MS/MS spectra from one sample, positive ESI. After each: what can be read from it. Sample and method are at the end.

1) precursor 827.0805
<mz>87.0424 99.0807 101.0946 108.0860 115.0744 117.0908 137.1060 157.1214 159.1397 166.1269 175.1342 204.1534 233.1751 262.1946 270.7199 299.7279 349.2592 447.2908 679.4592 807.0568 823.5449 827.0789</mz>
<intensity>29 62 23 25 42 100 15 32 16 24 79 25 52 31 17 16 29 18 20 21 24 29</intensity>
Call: Low-mass fragments fit 117.0908 C6H13O2+, 99.0807 C6H11O+. Retention 539 s.

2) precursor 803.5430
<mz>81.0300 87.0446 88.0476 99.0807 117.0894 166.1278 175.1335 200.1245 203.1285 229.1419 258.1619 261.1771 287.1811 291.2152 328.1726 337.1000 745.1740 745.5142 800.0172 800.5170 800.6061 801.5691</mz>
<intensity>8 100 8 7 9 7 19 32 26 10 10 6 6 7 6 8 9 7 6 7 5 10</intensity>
<label>"C3H6NaO+" "C4H7O2+" "" "C6H11O+" "" "" "C9H19O3+" "" "C10H19O4+" "" "C17H22O2+•" "" "" "C15H31O5+" "" "" "" "" "" "" "" ""</label>
Call: Tentative composition C48H76NaO8+. This scan alone may not settle the call. (p = 0.75). Retention 542 s.

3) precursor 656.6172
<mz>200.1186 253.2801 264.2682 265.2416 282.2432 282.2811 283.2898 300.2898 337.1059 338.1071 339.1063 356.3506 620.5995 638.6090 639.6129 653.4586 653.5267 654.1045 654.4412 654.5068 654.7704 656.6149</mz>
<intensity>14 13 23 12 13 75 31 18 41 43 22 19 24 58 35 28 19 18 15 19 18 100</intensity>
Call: Tentative composition C40H82NO5+. Retention 542 s.

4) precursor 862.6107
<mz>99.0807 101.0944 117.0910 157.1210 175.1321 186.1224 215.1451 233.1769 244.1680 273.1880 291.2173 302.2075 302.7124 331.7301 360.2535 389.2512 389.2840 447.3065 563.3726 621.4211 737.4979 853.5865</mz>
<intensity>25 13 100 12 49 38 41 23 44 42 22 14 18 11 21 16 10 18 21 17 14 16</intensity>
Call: Low-mass fragments fit 117.0910 C6H13O2+, 99.0807 C6H11O+. Retention 543 s.

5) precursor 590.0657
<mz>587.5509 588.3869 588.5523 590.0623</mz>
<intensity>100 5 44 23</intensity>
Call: Reads as inorganic or metal-containing ion. This scan alone may not settle the call. (p = 0.78). Retention 544 s.

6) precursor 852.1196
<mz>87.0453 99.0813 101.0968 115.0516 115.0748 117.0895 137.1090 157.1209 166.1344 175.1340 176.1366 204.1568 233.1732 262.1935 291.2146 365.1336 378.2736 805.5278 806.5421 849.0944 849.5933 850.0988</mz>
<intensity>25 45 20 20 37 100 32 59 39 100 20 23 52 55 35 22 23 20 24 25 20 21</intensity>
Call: Unassigned. Retention 544 s.

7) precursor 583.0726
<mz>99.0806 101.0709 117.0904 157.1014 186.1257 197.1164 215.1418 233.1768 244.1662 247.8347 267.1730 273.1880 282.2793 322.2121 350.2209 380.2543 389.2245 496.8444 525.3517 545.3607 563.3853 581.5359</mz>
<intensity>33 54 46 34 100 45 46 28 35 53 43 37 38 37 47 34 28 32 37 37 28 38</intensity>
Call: Low-mass fragments fit 157.1014 C12H13+, 101.0709 C4H9N2O+, 99.0806 C6H11O+. Retention 545 s.

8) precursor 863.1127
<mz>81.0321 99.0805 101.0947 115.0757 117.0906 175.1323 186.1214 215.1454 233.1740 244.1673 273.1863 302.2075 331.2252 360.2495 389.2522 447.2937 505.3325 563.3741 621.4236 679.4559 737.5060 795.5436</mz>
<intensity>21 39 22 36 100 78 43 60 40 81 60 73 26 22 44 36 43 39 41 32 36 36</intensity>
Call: Low-mass fragments fit 117.0906 C6H13O2+, 115.0757 C6H11O2+, 99.0805 C6H11O+. Retention 545 s.

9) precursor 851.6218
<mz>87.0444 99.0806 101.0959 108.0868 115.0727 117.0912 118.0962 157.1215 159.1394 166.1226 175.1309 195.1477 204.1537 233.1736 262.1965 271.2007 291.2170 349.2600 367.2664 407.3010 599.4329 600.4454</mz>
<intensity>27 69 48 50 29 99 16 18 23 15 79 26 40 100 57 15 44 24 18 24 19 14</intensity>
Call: Low-mass fragments fit 166.1226 C10H16NO+, 117.0912 C6H13O2+, 101.0959 C6H13O+, 99.0806 C6H11O+, 87.0444 C4H7O2+. Retention 546 s.

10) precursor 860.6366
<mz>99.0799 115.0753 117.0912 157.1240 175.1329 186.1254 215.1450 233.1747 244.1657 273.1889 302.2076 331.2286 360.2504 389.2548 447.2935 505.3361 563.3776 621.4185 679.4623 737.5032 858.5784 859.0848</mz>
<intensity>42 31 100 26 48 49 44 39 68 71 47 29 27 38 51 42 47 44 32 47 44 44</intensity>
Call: Low-mass fragments fit 117.0912 C6H13O2+, 115.0753 C6H11O2+. Retention 547 s.

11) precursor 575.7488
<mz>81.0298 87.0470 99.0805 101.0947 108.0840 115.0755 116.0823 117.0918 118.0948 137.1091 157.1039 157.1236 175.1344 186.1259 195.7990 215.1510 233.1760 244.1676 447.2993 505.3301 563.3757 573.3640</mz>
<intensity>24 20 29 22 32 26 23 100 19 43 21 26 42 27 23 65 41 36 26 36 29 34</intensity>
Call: Low-mass fragments fit 115.0755 C6H11O2+, 99.0805 C6H11O+. Retention 548 s.

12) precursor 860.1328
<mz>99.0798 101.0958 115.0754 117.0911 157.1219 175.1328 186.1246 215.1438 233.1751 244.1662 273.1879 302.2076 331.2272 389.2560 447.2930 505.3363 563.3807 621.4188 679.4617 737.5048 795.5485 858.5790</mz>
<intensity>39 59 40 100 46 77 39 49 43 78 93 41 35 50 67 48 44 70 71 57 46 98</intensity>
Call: Low-mass fragments fit 157.1219 C9H17O2+, 117.0911 C6H13O2+, 115.0754 C6H11O2+, 101.0958 C6H13O+. Retention 549 s.

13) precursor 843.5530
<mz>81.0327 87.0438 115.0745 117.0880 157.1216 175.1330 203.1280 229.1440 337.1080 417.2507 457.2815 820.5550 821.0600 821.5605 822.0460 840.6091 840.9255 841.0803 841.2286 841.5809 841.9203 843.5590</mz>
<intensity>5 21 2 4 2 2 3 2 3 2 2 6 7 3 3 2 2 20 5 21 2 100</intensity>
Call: Low-mass fragments fit 87.0438 C4H7O2+. Retention 550 s.

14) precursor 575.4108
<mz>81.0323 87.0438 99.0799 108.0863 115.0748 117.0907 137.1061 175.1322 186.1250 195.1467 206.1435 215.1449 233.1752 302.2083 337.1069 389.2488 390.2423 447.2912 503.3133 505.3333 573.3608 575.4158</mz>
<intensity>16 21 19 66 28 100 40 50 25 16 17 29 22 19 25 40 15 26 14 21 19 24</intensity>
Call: Low-mass fragments fit 117.0907 C6H13O2+, 115.0748 C6H11O2+, 87.0438 C4H7O2+. Retention 550 s.

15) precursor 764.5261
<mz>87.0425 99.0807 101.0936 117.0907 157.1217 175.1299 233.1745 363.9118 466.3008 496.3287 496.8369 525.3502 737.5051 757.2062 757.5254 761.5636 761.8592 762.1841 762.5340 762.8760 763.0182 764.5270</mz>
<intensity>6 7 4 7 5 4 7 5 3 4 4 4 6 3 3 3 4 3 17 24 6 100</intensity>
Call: Low-mass fragments fit 117.0907 C6H13O2+, 99.0807 C6H11O+. Retention 552 s.

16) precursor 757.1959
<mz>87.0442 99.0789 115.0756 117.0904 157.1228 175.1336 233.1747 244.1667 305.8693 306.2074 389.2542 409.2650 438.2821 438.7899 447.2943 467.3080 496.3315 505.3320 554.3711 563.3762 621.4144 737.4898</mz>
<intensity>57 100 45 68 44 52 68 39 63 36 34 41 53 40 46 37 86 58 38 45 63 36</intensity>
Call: Low-mass fragments fit 115.0756 C6H11O2+, 87.0442 C4H7O2+. Retention 552 s.

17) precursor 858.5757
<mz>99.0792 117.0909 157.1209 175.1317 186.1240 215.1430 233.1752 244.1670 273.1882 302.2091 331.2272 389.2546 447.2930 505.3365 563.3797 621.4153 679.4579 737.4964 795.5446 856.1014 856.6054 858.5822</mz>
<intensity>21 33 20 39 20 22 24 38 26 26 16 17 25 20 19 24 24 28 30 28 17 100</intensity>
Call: Low-mass fragments fit 117.0909 C6H13O2+. Retention 553 s.

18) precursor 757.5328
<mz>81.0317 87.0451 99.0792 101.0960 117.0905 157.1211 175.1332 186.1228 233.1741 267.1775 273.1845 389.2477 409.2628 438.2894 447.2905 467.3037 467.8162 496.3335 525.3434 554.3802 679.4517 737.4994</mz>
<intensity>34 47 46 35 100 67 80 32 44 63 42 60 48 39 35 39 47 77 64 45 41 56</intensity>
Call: Low-mass fragments fit 117.0905 C6H13O2+, 101.0960 C6H13O+. Retention 553 s.

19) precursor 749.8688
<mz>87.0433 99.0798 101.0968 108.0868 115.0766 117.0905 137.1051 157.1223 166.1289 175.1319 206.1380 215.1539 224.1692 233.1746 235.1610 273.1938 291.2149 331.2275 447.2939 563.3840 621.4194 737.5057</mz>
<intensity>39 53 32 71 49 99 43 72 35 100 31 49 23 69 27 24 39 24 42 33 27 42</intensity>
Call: Low-mass fragments fit 157.1223 C9H17O2+, 117.0905 C6H13O2+, 87.0433 C4H7O2+. Retention 554 s.

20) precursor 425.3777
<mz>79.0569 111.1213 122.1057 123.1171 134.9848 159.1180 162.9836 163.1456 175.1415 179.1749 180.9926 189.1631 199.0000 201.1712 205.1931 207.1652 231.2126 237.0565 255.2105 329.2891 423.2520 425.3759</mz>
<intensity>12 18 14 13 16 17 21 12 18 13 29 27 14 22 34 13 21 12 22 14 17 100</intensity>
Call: Tentative composition C30H49O+. Some main peaks are unassigned, so the spectrum may be mixed. Retention 555 s.

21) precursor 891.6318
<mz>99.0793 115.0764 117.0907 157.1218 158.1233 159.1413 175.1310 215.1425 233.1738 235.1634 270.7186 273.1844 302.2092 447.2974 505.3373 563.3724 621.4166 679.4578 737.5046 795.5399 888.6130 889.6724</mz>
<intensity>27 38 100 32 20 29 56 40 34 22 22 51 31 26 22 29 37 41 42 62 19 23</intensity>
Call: Low-mass fragments fit 157.1218 C9H17O2+, 117.0907 C6H13O2+. Retention 555 s.

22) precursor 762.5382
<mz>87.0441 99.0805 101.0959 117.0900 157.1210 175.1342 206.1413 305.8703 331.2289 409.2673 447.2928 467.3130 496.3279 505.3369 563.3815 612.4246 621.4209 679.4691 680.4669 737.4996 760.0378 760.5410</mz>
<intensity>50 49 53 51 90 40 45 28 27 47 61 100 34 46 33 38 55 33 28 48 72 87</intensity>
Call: Low-mass fragments fit 101.0959 C6H13O+, 99.0805 C6H11O+, 87.0441 C4H7O2+. Retention 556 s.

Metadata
Organism: Homo sapiens
Instrument: maXis
Preparation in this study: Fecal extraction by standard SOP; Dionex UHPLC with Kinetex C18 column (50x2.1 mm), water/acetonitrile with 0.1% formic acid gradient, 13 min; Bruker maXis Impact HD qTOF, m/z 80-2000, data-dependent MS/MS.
Run details: material: feces
Dataset: Danone fermentation study
